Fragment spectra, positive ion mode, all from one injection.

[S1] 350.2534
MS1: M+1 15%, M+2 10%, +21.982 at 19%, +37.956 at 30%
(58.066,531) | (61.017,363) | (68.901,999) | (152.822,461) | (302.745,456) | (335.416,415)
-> Ion formula probably C18H32N5O2+. Another ion of the same compound would help confirm this. Some main peaks are unassigned, so the spectrum may be mixed. tR 45 s. Energy setting: 40.

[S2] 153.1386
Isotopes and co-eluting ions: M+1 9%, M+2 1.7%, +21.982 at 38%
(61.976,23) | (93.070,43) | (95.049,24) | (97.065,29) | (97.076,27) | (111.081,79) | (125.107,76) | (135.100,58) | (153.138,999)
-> Composition C9H17N2+; not identified further. tR 275 s. Energy setting: 40.

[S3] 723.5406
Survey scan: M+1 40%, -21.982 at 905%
(55.055,68) "C4H7+" | (56.050,84) "C3H6N+" | (59.061,87) "C2H7N2+" | (71.073,210) | (81.071,103) "C6H9+" | (86.097,715) "C5H12N+" | (120.831,61) | (146.982,404) "C2H5NaO4P+" | (225.206,89) | (540.474,854) | (543.453,79) | (651.861,83) | (664.465,999) | (723.539,582) "precursor"
-> Composition C39H77N2NaO6P+; not identified further. Likely class: Sphingolipids. (p = 0.99). tR 299 s. Energy setting: 40.

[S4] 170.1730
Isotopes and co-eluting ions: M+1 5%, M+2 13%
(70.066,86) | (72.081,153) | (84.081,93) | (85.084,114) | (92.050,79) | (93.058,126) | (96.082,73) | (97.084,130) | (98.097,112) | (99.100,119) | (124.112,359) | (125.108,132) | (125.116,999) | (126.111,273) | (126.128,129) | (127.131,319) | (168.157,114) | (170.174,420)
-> Composition C10H21N2+; not identified further. The selected precursor is its M+1 isotope peak. tR 267 s. Energy setting: 40.

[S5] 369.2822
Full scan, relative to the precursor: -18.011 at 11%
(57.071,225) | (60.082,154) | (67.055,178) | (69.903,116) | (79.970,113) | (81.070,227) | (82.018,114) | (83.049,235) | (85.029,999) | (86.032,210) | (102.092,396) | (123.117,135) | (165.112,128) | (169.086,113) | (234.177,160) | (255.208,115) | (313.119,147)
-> Composition C21H38NO4+; not identified further. Likely class: Fatty Acyls. The selected precursor is its M+1 isotope peak. (p = 0.93). tR 49 s. Energy setting: 40.

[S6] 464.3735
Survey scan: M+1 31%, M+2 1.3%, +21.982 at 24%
(57.071,115) "C4H9+" | (60.082,58) "C3H10N+" | (74.097,999) "C4H12N+" | (86.097,51) "C5H12N+" | (88.112,143) "C5H14N+" | (102.128,60) "C6H16N+" | (171.138,96) "C10H19O2+"
-> Ion formula probably C28H50NO4+. (p = 0.78). tR 183 s. Energy setting: 40.

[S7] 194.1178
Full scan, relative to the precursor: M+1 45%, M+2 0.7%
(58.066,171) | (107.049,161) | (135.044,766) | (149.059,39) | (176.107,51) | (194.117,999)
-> Neutral losses: C3H9N to 135.044. Low-mass fragments fit 58.066 C3H8N+. tR 144 s. Energy setting: 40.

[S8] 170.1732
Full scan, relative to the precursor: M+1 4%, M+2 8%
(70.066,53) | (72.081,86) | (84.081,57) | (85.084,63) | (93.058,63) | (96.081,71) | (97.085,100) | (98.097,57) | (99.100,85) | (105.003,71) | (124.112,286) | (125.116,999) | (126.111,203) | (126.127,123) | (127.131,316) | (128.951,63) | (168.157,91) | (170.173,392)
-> Composition C10H21N2+; not identified further. The selected precursor is its M+1 isotope peak. tR 147 s. Energy setting: 40.

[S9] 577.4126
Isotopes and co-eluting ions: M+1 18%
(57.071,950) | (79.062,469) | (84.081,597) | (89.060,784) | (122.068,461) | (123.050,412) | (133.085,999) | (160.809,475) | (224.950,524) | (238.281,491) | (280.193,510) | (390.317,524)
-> Composition C30H58NO9+; not identified further. The selected precursor is its M+1 isotope peak. (p = 0.98). tR 59 s. Energy setting: 40.

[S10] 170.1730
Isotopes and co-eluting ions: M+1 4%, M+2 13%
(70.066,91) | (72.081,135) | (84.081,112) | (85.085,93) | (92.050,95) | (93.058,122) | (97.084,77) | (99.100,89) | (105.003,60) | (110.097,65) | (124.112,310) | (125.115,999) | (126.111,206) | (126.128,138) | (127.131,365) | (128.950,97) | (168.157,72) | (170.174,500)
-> Composition C10H21N2+; not identified further. The selected precursor is its M+1 isotope peak. tR 306 s. Energy setting: 40.

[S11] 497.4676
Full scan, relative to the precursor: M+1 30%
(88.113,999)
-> Low-mass fragments fit 88.113 C5H14N+. Tentative formulas, best first: C30H61N2O3+ (86% of fragment height). Top candidate: [M+H]+ of C30H60N2O3. tR 212 s. Energy setting: 40.

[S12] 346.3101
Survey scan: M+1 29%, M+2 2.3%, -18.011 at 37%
(58.066,460) "C3H8N+" | (85.029,22) | (91.055,69) "C7H7+" | (105.070,374) "C8H9+" | (119.086,62) "C9H11+" | (133.065,309) "C9H9O+" | (212.237,184) "C14H30N+" | (346.310,999) "precursor"
-> C23H40NO+; most likely C23H40NO as [M]+. No structure assigned. Likely class: Benzene and substituted derivatives. (p = 0.86). tR 45 s. Energy setting: 40.
Candidates for C23H40NO [M]+, with the chance of each: 0.20 CCCCCCCCCCCC[N+](C)(C)Cc1ccc(C(C)=O)cc1 (in silico); 0.03 dodecyl-dimethyl-[(2R)-1-oxo-1-phenylpropan-2-yl]azanium, CCCCCCCCCCCC[N+](C)(C)C(C)C(=O)c1ccccc1; 0.77 none of these

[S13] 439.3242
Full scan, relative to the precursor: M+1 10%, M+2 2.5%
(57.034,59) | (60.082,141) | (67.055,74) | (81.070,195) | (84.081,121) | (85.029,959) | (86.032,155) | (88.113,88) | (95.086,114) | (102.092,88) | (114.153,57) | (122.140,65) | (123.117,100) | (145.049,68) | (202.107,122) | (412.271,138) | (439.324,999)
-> Tentatively the lipid CAR 18:3;O (C25H43NO5, [M+H]+). The selected precursor is its M+1 isotope peak. (p = 0.83). tR 48 s. Energy setting: 40.

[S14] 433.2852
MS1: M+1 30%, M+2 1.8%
(59.061,59) "C2H7N2+" | (139.183,37) | (173.083,42) | (188.093,45) | (188.107,309) "C12H14NO+" | (202.122,68) | (203.118,137) "C12H15N2O+" | (216.140,248) "C14H18NO+" | (231.149,146) "C14H19N2O+" | (283.263,57) | (333.159,62) "C21H21N2O2+" | (347.171,53) | (372.196,67) | (375.206,250) "C24H27N2O2+ (C4H10 lost)" | (377.222,107) "C24H29N2O2+ (C4H8 lost)" | (416.257,58) | (418.257,80) | (433.283,999) "precursor"
-> Likely CCOc1ccc2c(c1)C(C)=CC(C)(C)N2c1cc(OCC)cc2c1NC(C)(C)C=C2C (C28H36N2O2, [M+H]+). Likely class: Quinolines and derivatives. (p = 0.77). tR 135 s. Energy setting: 40.
Candidates for C28H36N2O2 [M+H]+, with the chance of each: 0.77 CCOc1ccc2c(c1)C(C)=CC(C)(C)N2c1cc(OCC)cc2c1NC(C)(C)C=C2C; 0.23 none of these

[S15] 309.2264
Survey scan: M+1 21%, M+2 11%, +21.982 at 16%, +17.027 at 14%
(59.050,999) "C3H7O+" | (62.897,69) | (76.045,76) | (117.092,100) "C6H13O2+" | (123.080,127) "C8H11O+" | (180.853,78) | (197.928,89) | (309.223,80)
-> Likely PPG (5), CC(O)COC(C)COC(C)COC(C)COC(C)CO (C15H32O6, [M+H]+). (p = 0.76). tR 39 s. Energy setting: 40.
Candidates for C15H32O6 [M+H]+, with the chance of each: 0.76 PPG (5), CC(O)COC(C)COC(C)COC(C)COC(C)CO; 0.24 none of these

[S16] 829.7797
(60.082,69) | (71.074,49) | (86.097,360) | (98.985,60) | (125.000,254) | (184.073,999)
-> Low-mass fragments fit 86.097 C5H12N+, 60.082 C3H10N+. The spectrum may be mixed. tR 320 s. Energy setting: 40.

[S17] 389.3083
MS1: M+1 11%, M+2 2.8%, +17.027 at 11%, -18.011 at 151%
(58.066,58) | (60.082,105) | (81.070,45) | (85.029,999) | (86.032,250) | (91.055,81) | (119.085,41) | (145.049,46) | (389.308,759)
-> Tentatively the lipid CAR 14:0;O (C21H41NO5, [M+H]+). The selected precursor is its M+1 isotope peak. (p = 0.68). tR 48 s. Energy setting: 40.

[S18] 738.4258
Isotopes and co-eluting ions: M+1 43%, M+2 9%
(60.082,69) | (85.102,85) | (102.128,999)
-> Low-mass fragments fit 102.128 C6H16N+, 85.102 C6H13+, 60.082 C3H10N+. Tentative formulas, best first: C35H64NO15+ (94% of fragment height). tR 86 s. Energy setting: 40.

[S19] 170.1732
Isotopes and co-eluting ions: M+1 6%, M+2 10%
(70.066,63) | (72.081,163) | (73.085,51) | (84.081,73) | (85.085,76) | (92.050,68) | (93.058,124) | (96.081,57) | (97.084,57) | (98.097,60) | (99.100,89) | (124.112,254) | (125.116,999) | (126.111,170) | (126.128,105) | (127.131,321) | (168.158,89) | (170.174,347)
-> Composition C10H21N2+; not identified further. The selected precursor is its M+1 isotope peak. tR 212 s. Energy setting: 40.

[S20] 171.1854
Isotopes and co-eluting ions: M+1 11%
(55.055,49) "C4H7+" | (72.045,75) | (72.081,94) "C4H10N+ (C6H13N lost)" | (89.071,61) | (100.112,999) "C6H14N+ (C4H9N lost)" | (128.143,48) "C8H18N+ (C2H5N lost)"
-> C10H23N2+; most likely C10H22N2 as [M+H]+. No structure assigned. (p = 0.89). tR 146 s. Energy setting: 40.

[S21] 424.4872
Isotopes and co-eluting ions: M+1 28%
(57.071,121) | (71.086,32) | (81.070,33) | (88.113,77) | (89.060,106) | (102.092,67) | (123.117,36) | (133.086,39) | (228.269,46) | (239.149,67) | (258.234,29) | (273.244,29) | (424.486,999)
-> Composition C29H62N+; not identified further. tR 202 s. Energy setting: 40.

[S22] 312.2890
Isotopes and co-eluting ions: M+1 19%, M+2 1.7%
(55.055,219) "C4H7+" | (57.071,233) "C4H9+" | (69.071,162) "C5H9+" | (73.029,273) "C3H5O2+" | (74.097,186) "C4H12N+" | (95.086,182) "C7H11+" | (99.044,613) "C5H7O2+" | (116.107,230) "C6H14NO+" | (121.101,202) "C9H13+" | (200.144,165) | (218.983,206) | (253.216,999) "C16H29O2+ (C3H9N lost)" | (288.952,214) | (306.965,183) | (312.289,844) "precursor"
-> C19H38NO2+; most likely C19H38NO2 as [M]+. No structure assigned. Likely class: Organonitrogen compounds. (p = 0.84). tR 54 s. Energy setting: 40.

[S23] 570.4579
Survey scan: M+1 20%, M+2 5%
(57.071,296) "C4H9+" | (71.086,248) "C5H11+" | (88.112,136) | (89.060,999) "C4H9O2+" | (129.835,118) | (133.086,520) "C6H13O3+" | (177.111,251) | (183.825,119) | (286.941,121) | (352.827,128) | (371.226,350) | (502.276,128)
-> C29H64NO9+; most likely C29H60O9 as [M+NH4]+. No structure assigned. Likely class: Organooxygen compounds. (p = 0.89). tR 91 s. Energy setting: 40.
Candidates for C29H60O9 [M+NH4]+, with the chance of each: 0.26 CCCCCCCCCCCC(C)OCCOCCOCCOCCOCCOCCOCCOCCO; 0.14 CCCCCCCCCCCCCOCCOCCOCCOCCOCCOCCOCCOCCO; 0.04 CCCCCCCCCCC(CC)OCCOCCOCCOCCOCCOCCOCCOCCO (in silico); 0.03 CCCCCCC(CCCCCC)OCCOCCOCCOCCOCCOCCOCCOCCO (in silico); 0.53 none of these

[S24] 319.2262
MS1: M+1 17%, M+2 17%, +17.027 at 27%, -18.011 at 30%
(69.071,521) "C5H9+" | (90.977,423) | (91.055,725) "C7H7+" | (109.101,441) "C8H13+" | (156.855,322) | (261.184,999) | (301.216,649) "C20H29O2+ (H2O lost)" | (319.224,437)
-> Ion formula probably C20H31O3+. (p = 0.59). tR 55 s. Energy setting: 40.

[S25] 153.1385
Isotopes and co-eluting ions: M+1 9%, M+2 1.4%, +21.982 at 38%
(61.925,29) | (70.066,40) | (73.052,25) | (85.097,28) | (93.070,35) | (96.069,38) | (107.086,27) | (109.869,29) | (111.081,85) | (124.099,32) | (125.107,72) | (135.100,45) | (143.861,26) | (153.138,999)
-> Ion formula probably C9H17N2+. tR 216 s. Energy setting: 40.

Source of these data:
Species: Mus musculus
Instrument: Thermo Q Exactive Plus Orbitrap
Sample: material: heart; time: 2 weeks post-surgery; genotype: Fgf21 floxed control (wild type); method: positive ion mode, reversed phase C18; treatment: sham surgery (control); sample source: Heart
Study: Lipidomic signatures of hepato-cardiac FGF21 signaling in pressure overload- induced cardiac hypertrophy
